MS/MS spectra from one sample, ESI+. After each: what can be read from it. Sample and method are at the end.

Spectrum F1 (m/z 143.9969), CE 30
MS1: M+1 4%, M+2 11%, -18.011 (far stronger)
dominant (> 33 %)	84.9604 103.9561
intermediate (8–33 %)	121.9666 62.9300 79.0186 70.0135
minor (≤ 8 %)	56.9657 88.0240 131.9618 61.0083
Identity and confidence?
Reads as inorganic or metal-containing ion. RT = 7.9 min

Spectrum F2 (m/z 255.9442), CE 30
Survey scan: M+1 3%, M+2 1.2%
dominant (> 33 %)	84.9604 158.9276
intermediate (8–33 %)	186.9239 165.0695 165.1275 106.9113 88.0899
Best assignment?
Reads as inorganic or metal-containing ion. RT = 7.9 min

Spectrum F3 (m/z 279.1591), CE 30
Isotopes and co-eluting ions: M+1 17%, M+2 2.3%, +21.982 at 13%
dominant (> 33 %)	149.0235 [C8H5O3+]
intermediate (8–33 %)	57.0707 [C4H9+]
minor (≤ 8 %)	150.0267 121.0283
Best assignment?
[M+H]+ of C16H22O4; a weak lead is Dibutyl phthalate, CCCCOC(=O)c1ccccc1C(=O)OCCCC or something close to it. Class: Benzene and substituted derivatives. RT = 7.9 min.
Candidates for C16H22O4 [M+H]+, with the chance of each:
  Dibutyl phthalate, CCCCOC(=O)c1ccccc1C(=O)OCCCC, p=0.68
  Diisobutyl phthalate, CC(C)COC(=O)c1ccccc1C(=O)OCC(C)C, p=0.09
  none of these, p=0.23

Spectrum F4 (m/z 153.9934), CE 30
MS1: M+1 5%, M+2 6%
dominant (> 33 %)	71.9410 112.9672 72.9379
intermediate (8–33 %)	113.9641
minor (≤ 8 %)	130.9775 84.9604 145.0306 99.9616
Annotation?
Reads as inorganic or metal-containing ion. RT = 7.9 min

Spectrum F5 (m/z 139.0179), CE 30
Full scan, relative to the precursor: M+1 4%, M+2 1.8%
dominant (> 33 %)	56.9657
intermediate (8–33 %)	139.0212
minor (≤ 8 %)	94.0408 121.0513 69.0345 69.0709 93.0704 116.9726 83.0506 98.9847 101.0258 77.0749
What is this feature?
Likely calcium adduct ion: CaC4H7N2O+. RT = 7.9 min

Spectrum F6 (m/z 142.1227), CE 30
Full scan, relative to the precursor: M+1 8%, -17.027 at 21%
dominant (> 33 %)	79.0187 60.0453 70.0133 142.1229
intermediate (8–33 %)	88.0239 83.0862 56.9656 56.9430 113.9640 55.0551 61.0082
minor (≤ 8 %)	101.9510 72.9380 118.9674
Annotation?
The ion is C8H16NO+. Some main peaks are unassigned, so the spectrum may be mixed. RT = 7.9 min

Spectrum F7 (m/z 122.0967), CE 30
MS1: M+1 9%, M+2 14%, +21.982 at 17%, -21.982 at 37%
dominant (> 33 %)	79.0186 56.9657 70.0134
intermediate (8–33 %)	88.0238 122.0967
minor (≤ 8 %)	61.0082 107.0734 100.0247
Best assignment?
Best ion formula, uncertain: C8H12N+. This spectrum alone may not be enough to confirm it. Some main peaks are unassigned, so the spectrum may be mixed. RT = 7.9 min

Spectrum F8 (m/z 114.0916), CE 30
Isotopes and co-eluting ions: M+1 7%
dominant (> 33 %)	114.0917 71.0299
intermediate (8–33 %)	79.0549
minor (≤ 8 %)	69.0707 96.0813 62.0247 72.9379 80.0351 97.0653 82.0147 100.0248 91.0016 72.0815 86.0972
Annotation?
The ion is C6H12NO+. RT = 7.9 min

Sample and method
Organism: Homo sapiens
Mass spectrometer: Thermo Q Exactive Orbitrap
This injection: strain: T24 bladder cancer cell line; time: 24 h; method: positive mode, reversed phase; treatment: normoxia (control); material: cultured cells; sample source: T24 cells
Project: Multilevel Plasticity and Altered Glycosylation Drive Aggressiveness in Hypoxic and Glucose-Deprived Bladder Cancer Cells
